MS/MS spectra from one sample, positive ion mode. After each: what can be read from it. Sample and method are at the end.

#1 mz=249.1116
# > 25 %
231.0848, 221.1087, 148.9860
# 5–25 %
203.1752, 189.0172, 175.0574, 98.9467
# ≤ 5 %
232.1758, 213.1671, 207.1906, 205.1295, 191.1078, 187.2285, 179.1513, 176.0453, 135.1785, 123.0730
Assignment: Ion formula C14H17O4+; adduct and structure open. A better scan would help confirm this. Some main peaks are unassigned, so the spectrum may be mixed. It comes off at 5.7 min.

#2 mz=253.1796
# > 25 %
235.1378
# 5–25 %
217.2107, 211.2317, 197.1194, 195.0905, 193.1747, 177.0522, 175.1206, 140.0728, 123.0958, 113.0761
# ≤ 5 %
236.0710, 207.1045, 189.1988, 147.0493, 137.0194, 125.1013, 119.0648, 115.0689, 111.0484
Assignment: Ion formula C15H25O3+; adduct and structure open. A better scan would help confirm this. Some main peaks are unassigned, so the spectrum may be mixed. It comes off at 5.7 min.

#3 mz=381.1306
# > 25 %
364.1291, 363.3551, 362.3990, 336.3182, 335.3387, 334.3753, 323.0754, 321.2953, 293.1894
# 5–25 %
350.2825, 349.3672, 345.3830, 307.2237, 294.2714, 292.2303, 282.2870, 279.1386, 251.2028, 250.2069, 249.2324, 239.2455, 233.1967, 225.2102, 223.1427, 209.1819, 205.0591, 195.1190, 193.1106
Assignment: Tentative composition C20H22NaO6+. A better scan would help confirm this. Some main peaks are unassigned, so the spectrum may be mixed. It comes off at 5.8 min.

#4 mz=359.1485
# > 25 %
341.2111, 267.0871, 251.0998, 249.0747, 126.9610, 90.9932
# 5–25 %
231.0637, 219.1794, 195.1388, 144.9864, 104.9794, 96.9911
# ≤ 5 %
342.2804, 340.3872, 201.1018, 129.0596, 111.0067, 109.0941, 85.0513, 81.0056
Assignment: Tentative composition C20H23O6+. A better scan would help confirm this. Some main peaks are unassigned, so the spectrum may be mixed. It comes off at 5.8 min.

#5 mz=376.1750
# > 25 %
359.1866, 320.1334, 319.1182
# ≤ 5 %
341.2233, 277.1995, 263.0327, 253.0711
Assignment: Tentative composition C20H26NO6+. A better scan would help confirm this. Some main peaks are unassigned, so the spectrum may be mixed. It comes off at 5.9 min.

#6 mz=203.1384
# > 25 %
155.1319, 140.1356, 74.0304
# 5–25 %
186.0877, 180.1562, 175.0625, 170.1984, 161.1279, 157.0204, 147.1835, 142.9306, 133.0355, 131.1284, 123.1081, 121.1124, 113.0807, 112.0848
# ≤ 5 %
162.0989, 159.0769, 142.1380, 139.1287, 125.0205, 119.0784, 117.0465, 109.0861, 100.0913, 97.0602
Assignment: Tentative composition C9H19N2O3+. A better scan would help confirm this. Some main peaks are unassigned, so the spectrum may be mixed. It comes off at 6.0 min.

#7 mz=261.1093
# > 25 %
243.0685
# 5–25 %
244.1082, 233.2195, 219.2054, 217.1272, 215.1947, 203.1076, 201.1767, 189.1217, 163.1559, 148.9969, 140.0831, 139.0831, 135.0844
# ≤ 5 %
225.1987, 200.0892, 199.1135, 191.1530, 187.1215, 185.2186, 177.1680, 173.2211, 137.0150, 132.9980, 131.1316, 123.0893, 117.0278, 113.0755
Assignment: Tentative composition C13H18NaO4+. A better scan would help confirm this. Some main peaks are unassigned, so the spectrum may be mixed. It comes off at 6.0 min.

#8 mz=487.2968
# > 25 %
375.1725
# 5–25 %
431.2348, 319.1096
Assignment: [M+H]+ of C29H43O4P; best candidate, uncertain: CC(C)(C)c1cc2c(c(C(C)(C)C)c1)OP(=O)(O)Oc1c(cc(C(C)(C)C)cc1C(C)(C)C)C2. Likely class: Organic phosphoric acids and derivatives. It comes off at 6.0 min.
Peak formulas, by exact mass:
- 319.1096 C17H20O4P+
- 375.1725 C21H28O4P+
- 431.2348 C25H36O4P+ (C4H8 lost)
Candidates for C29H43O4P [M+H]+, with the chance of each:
- CC(C)(C)c1cc2c(c(C(C)(C)C)c1)OP(=O)(O)Oc1c(cc(C(C)(C)C)cc1C(C)(C)C)C2: 0.54
- CC(C)(C)c1ccc2c(C(C)(C)C)c1Cc1c(C(C)(C)C)ccc(c1C(C)(C)C)OP(=O)(O)O2: 0.04
- COP1(=O)Oc2c(cc(C(C)(C)C)cc2C(C)(C)C)-c2cc(C(C)(C)C)cc(C(C)(C)C)c2O1: 0.04
- CC(C)(C)c1cc2c(c(C(C)(C)C)c1)Cc1c(cc(C(C)(C)C)cc1C(C)(C)C)OP(=O)(O)O2: 0.04
- other: 0.34

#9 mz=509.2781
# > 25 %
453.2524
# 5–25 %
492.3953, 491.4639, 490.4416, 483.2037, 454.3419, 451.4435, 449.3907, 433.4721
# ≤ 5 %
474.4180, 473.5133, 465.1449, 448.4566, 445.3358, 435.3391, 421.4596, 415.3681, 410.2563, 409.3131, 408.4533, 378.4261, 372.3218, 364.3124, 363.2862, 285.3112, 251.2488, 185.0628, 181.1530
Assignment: Ion C29H43NaO4P+, likely [M+Na]+ of C29H43O4P; structure open. This ion alone may not settle the call. It comes off at 6.1 min.
Peak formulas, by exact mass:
- 453.2524 C26H39NaO3P+ (C3H4O lost)

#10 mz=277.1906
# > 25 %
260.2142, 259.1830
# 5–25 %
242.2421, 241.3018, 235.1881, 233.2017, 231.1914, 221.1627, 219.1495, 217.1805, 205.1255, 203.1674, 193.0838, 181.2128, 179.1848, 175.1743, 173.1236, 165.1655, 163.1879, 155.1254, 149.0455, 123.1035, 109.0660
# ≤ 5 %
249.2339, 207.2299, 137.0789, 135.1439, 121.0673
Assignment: Tentative composition C16H25N2O2+. It comes off at 6.1 min.

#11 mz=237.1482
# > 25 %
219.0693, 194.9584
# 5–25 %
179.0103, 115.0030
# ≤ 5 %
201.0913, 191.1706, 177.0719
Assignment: Ion formula C14H21O3+; adduct and structure open. A better scan would help confirm this. Some main peaks are unassigned, so the spectrum may be mixed. It comes off at 6.1 min.

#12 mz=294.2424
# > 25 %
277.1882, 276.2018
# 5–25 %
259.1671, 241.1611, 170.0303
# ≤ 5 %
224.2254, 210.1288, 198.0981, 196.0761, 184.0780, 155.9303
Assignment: Ion formula C18H32NO2+; adduct and structure open. A better scan would help confirm this. Some main peaks are unassigned, so the spectrum may be mixed. It comes off at 6.2 min.

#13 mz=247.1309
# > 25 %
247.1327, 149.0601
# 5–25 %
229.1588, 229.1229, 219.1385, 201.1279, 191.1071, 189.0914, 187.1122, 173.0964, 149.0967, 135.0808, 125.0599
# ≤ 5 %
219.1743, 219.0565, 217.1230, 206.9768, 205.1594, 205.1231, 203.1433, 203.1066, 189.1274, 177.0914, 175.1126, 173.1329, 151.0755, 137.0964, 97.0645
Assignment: Tentative composition C15H19O3+. It comes off at 6.2 min.
Peak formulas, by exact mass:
- 97.0645 C6H9O+
- 125.0599 C7H9O2+
- 135.0808 C9H11O+
- 137.0964 C9H13O+
- 149.0601 C9H9O2+ (C6H10O lost)
- 149.0967 C10H13O+ (C5H6O2 lost)
- 151.0755 C9H11O2+ (C6H8O lost)
- 173.0964 C12H13O+ (C3H6O2 lost)
- 173.1329 C13H17+ (C2H2O3 lost)
- 175.1126 C12H15O+ (C3H4O2 lost)
- 177.0914 C11H13O2+ (C4H6O lost)
- 187.1122 C13H15O+ (C2H4O2 lost)
- 189.0914 C12H13O2+ (C3H6O lost)
- 189.1274 C13H17O+ (C2H2O2 lost)
- 191.1071 C12H15O2+ (C3H4O lost)
- 201.1279 C14H17O+ (CH2O2 lost)
- 203.1066 C13H15O2+ (C2H4O lost)
- 203.1433 C14H19O+ (CO2 lost)
- 205.1231 C13H17O2+ (C2H2O lost)
- 217.1230 C14H17O2+ (CH2O lost)
- 219.1385 C14H19O2+ (CO lost)
- 229.1229 C15H17O2+ (H2O lost)
- 247.1327 C15H19O3+ precursor

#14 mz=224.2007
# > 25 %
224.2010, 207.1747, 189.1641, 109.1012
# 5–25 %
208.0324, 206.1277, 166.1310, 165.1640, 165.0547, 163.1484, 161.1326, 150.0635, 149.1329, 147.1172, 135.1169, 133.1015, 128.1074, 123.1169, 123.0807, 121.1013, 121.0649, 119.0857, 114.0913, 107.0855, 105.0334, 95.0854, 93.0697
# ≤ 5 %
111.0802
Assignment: A weak lead: FA 14:2 amide, C14H25NO, [M+H]+. It comes off at 6.3 min.
Peak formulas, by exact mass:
- 93.0697 C7H9+
- 95.0854 C7H11+
- 107.0855 C8H11+
- 109.1012 C8H13+
- 111.0802 C7H11O+
- 114.0913 C6H12NO+
- 119.0857 C9H11+
- 121.0649 C8H9O+
- 121.1013 C9H13+
- 123.0807 C8H11O+
- 123.1169 C9H15+
- 128.1074 C7H14NO+ (C7H12 lost)
- 135.1169 C10H15+ (C4H11NO lost)
- 147.1172 C11H15+ (C3H11NO lost)
- 149.1329 C11H17+ (C3H9NO lost)
- 161.1326 C12H17+ (C2H9NO lost)
- 163.1484 C12H19+ (C2H7NO lost)
- 165.1640 C12H21+ (C2H5NO lost)
- 189.1641 C14H21+ (H2O + NH3 lost)
- 207.1747 C14H23O+ (NH3 lost)
- 224.2010 C14H26NO+ precursor

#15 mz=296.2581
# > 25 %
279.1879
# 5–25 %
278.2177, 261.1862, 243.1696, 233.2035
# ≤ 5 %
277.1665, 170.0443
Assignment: Ion formula C18H34NO2+; adduct and structure open. A better scan would help confirm this. Some main peaks are unassigned, so the spectrum may be mixed. It comes off at 6.3 min.

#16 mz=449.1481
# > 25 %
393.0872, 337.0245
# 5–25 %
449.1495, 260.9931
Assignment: Tentative composition C19H31O8P2+. A better scan would help confirm this. It comes off at 6.3 min.
Peak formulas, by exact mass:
- 260.9931 C5H11O8P2+
- 337.0245 C11H15O8P2+
- 393.0872 C15H23O8P2+ (C4H8 lost)
- 449.1495 C19H31O8P2+ precursor
Candidates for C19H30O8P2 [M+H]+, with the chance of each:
- CC(C)(C)c1ccc(OP2(=O)OCC3(COP(=O)(O)OC3)CO2)c(C(C)(C)C)c1: 0.32
- other: 0.68

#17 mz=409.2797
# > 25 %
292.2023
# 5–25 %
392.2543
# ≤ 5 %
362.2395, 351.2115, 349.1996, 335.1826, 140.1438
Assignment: Tentative composition C21H37N4O4+. It comes off at 6.4 min.
Peak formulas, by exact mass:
- 292.2023 C16H26N3O2+
- 392.2543 C21H34N3O4+ (NH3 lost)
Candidates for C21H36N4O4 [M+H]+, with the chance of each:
- CCCCCCCCCC(=O)NC(Cc1cnc[nH]1)C(=O)NC(C(=O)O)C(C)C (in silico): 0.13
- other: 0.87

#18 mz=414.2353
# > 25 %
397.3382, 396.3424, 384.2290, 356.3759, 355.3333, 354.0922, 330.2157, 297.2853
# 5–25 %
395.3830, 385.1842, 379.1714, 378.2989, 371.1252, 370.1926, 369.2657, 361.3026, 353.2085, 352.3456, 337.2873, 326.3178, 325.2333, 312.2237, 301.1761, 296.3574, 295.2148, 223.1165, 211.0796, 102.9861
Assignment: Tentative composition C21H33N3NaO4+. This ion alone may not settle the call. It comes off at 6.5 min.

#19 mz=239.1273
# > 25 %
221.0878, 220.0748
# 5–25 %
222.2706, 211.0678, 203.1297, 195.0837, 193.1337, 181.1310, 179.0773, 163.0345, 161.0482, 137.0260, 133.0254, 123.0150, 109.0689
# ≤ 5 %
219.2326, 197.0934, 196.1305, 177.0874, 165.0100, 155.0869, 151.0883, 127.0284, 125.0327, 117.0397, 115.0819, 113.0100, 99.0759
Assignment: Tentative composition C13H19O4+. A better scan would help confirm this. Some main peaks are unassigned, so the spectrum may be mixed. It comes off at 6.6 min.

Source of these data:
Organism: Homo sapiens
Mass spectrometer: LTQ Orbitrap Velos
Study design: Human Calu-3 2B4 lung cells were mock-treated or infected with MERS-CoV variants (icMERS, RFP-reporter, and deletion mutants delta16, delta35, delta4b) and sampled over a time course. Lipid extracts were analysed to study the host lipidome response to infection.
This injection: method: lipidomics, positive mode; material: Calu-3 2B4 cells; treatment: icMERS-CoV infection; time: 7 hours
Study: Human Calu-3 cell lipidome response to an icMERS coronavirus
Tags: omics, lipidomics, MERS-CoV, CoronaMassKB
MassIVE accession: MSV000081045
